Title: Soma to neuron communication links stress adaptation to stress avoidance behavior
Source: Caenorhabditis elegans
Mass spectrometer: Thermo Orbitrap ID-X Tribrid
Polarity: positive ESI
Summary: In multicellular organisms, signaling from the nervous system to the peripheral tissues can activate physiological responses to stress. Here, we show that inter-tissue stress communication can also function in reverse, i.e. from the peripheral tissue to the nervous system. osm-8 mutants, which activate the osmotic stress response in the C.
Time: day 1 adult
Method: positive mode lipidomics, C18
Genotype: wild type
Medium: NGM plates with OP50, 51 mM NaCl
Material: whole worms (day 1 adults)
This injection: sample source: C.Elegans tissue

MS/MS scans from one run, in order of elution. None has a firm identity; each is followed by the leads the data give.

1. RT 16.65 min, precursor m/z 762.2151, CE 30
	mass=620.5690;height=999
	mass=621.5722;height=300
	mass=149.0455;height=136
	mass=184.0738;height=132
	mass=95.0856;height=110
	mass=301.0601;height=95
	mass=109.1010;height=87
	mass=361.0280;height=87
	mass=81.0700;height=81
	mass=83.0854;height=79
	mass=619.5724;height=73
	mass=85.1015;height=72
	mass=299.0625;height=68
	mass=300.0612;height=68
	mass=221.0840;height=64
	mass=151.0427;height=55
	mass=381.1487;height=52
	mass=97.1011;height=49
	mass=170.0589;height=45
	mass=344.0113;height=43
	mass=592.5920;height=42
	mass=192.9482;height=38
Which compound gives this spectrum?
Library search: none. No confident formula. Low-mass fragments fit 149.0455 C6H5N4O+, 109.1010 C8H13+, 95.0856 C7H11+, 85.1015 C6H13+, 83.0854 C6H11+, 81.0700 C6H9+. The spectrum may be mixed.

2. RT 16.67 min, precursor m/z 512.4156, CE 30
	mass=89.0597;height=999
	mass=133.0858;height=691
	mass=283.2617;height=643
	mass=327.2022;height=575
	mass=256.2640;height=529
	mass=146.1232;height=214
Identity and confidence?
Likely formula C26H54O8 ([M+NH4]+, ion C26H58NO8+).

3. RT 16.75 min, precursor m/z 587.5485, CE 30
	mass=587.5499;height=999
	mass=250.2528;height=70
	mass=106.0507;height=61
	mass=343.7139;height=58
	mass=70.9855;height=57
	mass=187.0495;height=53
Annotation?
Best ion formula, uncertain: C36H72N2NaO2+. Another ion of the same compound would help confirm this.

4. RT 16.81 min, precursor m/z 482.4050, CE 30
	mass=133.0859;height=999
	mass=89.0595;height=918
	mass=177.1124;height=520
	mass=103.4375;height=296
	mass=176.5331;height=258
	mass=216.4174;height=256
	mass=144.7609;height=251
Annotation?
Likely formula C25H52O7 ([M+NH4]+, ion C25H56NO7+). Likely class: Organooxygen compounds. This scan alone may not settle the call.
Ranked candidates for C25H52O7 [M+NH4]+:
  0.30 CCCCCCCCCCCCCOCCOCCOCCOCCOCCOCCO
  0.04 CCCCCCCCCCCC(C)OCCOCCOCCOCCOCCOCCO (in silico)
  0.03 CC(C)CCCCCCCCCCOCCOCCOCCOCCOCCOCCO
  0.63 something else

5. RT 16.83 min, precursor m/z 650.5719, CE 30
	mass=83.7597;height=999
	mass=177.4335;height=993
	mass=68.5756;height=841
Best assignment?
Ion formula C40H76NO5+; adduct and structure open. This scan alone may not settle the call. Much of the strong signal is not assigned to this ion.

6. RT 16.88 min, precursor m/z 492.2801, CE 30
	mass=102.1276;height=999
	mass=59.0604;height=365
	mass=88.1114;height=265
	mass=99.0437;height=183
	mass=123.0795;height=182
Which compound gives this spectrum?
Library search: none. No confident formula. Low-mass fragments fit 102.1276 C6H16N+, 99.0437 C5H7O2+, 59.0604 C2H7N2+. The spectrum may be mixed.

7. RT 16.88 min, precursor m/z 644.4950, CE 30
	mass=89.0597;height=999 C4H9O2+
	mass=133.0858;height=948 C6H13O3+
	mass=109.9568;height=286
	mass=85.8922;height=282
	mass=502.0308;height=271
	mass=624.7944;height=268
	mass=376.9473;height=263
	mass=514.0329;height=245
	mass=120.8645;height=232
What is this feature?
Tentatively CCCCCCCCCCCCOCCOCCOCCOCCOCCOCCOCCOCCOCCOCCO or a related isomer (C32H66O11, [M+NH4]+).
Ranked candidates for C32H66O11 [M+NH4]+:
  0.53 CCCCCCCCCCCCOCCOCCOCCOCCOCCOCCOCCOCCOCCOCCO
  0.47 something else

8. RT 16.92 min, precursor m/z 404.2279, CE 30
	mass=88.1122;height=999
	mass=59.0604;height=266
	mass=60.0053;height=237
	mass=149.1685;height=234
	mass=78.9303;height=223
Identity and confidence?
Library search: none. No confident formula. Low-mass fragments fit 88.1122 C5H14N+, 59.0604 C2H7N2+. The spectrum may be mixed.

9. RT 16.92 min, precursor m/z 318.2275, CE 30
	mass=97.0650;height=999 C6H9O+
	mass=101.0599;height=768 C5H9O2+
	mass=99.0436;height=703 C5H7O2+
	mass=115.0757;height=478 C6H11O2+
	mass=60.9352;height=419
Annotation?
Best ion formula, uncertain: C16H32NO5+. The spectrum may be mixed.

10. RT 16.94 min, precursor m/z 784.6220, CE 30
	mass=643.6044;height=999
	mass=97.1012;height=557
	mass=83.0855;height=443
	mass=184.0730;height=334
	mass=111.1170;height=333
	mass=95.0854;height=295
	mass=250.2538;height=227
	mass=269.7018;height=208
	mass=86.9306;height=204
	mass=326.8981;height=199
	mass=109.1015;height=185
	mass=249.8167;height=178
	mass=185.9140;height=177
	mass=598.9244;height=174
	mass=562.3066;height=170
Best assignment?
Ion formula C45H87NO7P+; adduct and structure open.

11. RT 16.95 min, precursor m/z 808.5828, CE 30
	mass=164.0084;height=999 C2H8NNaO4P+
	mass=667.5657;height=950
	mass=120.9668;height=626
	mass=184.0737;height=619
	mass=765.5340;height=408
	mass=749.8702;height=258
	mass=482.9916;height=233
	mass=95.0861;height=227 C7H11+
	mass=354.4082;height=219 C24H52N+
	mass=250.2526;height=210 C17H32N+
Best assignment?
Best ion formula, uncertain: C44H84NNaO8P+. Likely class: Glycerophospholipids.

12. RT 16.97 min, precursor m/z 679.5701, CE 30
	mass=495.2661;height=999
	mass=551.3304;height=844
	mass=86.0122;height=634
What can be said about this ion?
Ion formula C41H76NO6+; adduct and structure open. The selected precursor is its M+1 isotope peak. The spectrum may be mixed.

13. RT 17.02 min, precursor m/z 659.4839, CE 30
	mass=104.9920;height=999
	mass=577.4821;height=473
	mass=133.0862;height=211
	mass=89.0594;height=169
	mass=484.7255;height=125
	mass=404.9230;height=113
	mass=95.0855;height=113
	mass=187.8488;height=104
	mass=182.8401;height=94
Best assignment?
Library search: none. No confident formula. Low-mass fragments fit 95.0855 C7H11+, 89.0594 C4H9O2+.

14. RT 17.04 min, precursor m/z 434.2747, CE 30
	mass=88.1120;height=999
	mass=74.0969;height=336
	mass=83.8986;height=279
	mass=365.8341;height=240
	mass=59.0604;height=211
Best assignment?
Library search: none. No confident formula. Low-mass fragments fit 88.1120 C5H14N+, 59.0604 C2H7N2+. The spectrum may be mixed.

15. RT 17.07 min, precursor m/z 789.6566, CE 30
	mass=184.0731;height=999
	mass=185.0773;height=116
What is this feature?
A weak lead: PC O-37:1, C45H90NO7P, [M+H]+. The selected precursor is its M+1 isotope peak.
